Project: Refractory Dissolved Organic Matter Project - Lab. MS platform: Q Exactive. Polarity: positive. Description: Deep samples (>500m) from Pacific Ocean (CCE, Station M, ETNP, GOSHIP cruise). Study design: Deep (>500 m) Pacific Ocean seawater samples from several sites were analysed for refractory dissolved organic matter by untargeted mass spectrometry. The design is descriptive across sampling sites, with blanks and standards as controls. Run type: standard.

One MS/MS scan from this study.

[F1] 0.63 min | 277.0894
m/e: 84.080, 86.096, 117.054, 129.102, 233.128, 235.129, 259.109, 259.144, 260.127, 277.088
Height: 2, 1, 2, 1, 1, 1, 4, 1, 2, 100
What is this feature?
Low-mass fragments fit 129.102 C6H13N2O+, 117.054 C5H9O3+, 86.096 C5H12N+, 84.080 C5H10N+. No formula scored well. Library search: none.
